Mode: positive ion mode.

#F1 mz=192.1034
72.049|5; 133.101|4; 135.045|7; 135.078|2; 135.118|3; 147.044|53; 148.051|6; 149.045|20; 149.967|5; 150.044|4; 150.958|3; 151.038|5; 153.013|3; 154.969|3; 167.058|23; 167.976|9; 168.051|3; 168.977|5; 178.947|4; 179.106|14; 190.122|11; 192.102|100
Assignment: Losses from the precursor: C2H7N to 147.044. Best ion formula, uncertain: C11H14NO2+. RT = 260 s

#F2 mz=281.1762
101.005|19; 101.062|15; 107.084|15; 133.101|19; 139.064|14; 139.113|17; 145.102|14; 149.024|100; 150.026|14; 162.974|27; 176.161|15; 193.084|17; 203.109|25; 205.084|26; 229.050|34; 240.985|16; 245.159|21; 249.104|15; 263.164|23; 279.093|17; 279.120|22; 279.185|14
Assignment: Losses from the precursor: H2O to 263.164. Composition C16H25O4+; not identified further. Much of the strong signal is not assigned to this ion. RT = 265 s

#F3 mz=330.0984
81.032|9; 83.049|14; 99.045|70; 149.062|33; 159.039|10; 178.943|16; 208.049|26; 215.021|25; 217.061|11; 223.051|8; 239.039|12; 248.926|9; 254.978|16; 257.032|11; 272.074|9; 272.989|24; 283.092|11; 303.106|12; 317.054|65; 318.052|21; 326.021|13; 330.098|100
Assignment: Fragments with one fitting formula: 99.045 C5H7O2+, 83.049 C5H7O+. RT = 268 s

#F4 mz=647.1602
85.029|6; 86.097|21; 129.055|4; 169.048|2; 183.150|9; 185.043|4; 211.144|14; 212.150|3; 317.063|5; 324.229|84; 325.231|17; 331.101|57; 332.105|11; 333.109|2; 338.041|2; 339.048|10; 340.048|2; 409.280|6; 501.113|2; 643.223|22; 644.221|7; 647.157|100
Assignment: Fragments with one fitting formula: 86.097 C5H12N+, 85.029 C4H5O2+. Possible markers: 86.097 (leucine or isoleucine immonium). RT = 271 s

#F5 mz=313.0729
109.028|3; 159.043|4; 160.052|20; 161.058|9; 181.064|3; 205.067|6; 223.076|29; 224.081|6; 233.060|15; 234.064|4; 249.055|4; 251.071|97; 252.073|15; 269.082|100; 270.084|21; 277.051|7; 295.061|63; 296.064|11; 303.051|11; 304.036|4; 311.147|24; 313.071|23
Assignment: Losses from the precursor: H2O to 295.061, CO2 to 269.082. Fragment formulas: 295.061 C17H11O5+, 269.082 C16H13O4+, 251.071 C16H11O3+. Tentatively O=C(O)c1cc(-c2ccc(O)c(O)c2)c2cc(O)c(O)cc2c1 or a related isomer (C17H12O6, [M+H]+). Likely class: Naphthalenes. Confidence 0.50. RT = 275 s.
Possible structures for C17H12O6 [M+H]+ (probability): O=C(O)c1cc(-c2ccc(O)c(O)c2)c2cc(O)c(O)cc2c1, p=0.36; O=C(O)c1ccc2c(-c3ccc(O)c(O)c3)cc(O)c(O)c2c1, p=0.04; other, p=0.60

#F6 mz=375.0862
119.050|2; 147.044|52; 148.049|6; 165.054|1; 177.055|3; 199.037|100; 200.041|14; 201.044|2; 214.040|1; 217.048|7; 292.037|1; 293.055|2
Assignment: Best ion formula, uncertain: C20H16NaO6+. Confidence 0.70. RT = 280 s

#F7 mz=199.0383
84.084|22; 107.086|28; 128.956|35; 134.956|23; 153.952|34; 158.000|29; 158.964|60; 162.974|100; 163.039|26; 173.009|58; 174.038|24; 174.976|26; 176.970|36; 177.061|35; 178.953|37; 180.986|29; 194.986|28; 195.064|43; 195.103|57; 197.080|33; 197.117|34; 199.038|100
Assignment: No confident match or formula. RT = 282 s

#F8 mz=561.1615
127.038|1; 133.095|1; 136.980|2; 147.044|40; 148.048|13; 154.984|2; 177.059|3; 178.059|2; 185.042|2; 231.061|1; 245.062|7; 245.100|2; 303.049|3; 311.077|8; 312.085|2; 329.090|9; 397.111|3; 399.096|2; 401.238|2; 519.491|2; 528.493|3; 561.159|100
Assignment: Best ion formula, uncertain: C25H30NaO13+. Confidence 0.73. RT = 283 s

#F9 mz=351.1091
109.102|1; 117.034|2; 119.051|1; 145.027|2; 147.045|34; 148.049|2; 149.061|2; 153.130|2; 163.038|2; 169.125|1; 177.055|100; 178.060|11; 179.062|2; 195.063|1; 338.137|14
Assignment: Main product ions: 177.055 C10H9O3+, 147.045 C9H7O2+. Composition C17H19O8+; not identified further. Confidence 0.95. RT = 284 s.
Possible structures (probability): 3-O-Feruloylquinic acid, COc1cc(C=CC(=O)OC2CC(O)(C(=O)O)CC(O)C2O)ccc1O as [M+H-H2O]+, p=0.24; COc1cc(C=CC(=O)OC2CC(C(=O)O)=CC(O)C2O)ccc1O as [M+H]+, p=0.05; 3-Feruloyl-1,5-quinolactone, COc1cc(C=CC(=O)OC2CC3(O)CC(OC3=O)C2O)ccc1O as [M+H]+, p=0.04; other, p=0.67

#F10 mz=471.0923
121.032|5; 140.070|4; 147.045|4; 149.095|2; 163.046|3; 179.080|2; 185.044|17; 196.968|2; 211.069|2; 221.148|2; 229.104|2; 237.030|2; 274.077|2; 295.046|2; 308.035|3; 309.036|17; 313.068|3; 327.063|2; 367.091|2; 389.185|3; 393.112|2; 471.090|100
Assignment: Losses from the precursor: C6H10O5 to 309.036. Composition C21H20NaO11+; not identified further. This scan alone may not settle the call. RT = 286 s

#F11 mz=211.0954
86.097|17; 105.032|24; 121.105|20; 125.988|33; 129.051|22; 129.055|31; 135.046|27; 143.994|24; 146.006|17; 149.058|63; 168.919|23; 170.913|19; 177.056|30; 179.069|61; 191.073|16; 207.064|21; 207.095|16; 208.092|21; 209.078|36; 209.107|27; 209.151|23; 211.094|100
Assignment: Losses from the precursor: CH4O to 179.069. Fragments with one fitting formula: 129.055 C6H9O3+. RT = 286 s

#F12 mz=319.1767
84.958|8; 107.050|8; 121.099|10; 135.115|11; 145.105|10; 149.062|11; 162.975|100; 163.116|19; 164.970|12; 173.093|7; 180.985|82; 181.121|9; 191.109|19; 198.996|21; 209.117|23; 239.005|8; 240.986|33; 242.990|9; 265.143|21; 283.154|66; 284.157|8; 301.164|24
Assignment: Losses from the precursor: H2O to 301.164, 2 H2O to 283.154, 3 H2O to 265.143. Fragments: 301.164 C15H25O6+, 283.154 C15H23O5+, 265.143 C15H21O4+, 209.117 C12H17O3+, 107.050 C7H7O+. Best ion formula, uncertain: C15H27O7+. Much of the strong signal is not assigned to this ion. RT = 290 s

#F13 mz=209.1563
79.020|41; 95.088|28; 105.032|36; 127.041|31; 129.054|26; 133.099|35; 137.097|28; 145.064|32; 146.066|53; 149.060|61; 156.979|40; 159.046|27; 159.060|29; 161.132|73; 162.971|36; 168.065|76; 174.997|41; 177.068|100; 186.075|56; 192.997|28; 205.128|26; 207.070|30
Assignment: Fragments with one fitting formula: 137.097 C9H13O+. RT = 294 s

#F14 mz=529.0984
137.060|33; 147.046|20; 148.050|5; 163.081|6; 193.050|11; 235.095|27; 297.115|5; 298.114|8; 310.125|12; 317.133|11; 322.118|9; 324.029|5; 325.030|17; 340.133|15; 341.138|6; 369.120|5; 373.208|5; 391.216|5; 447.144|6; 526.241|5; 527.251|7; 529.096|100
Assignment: Best ion formula, uncertain: C23H22NaO13+. This scan alone may not settle the call. RT = 295 s

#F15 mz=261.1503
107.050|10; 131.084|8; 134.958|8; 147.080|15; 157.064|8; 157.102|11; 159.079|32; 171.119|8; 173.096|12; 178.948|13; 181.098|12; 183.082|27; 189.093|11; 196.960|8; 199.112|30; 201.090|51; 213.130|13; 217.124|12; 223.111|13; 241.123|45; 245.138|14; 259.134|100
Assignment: Best ion formula, uncertain: C16H21O3+. RT = 296 s

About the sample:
Acquired on: Maxis II HD Bruker q-TOF
Preparation in this study: Natural product library plate 15 injected at 5 or 10 uL; Bruker Maxis II HD q-TOF, data-dependent MS/MS with varied filtering windows.
Material: NIH natural products library plate 15
Method: filtering window 9 Da
Title: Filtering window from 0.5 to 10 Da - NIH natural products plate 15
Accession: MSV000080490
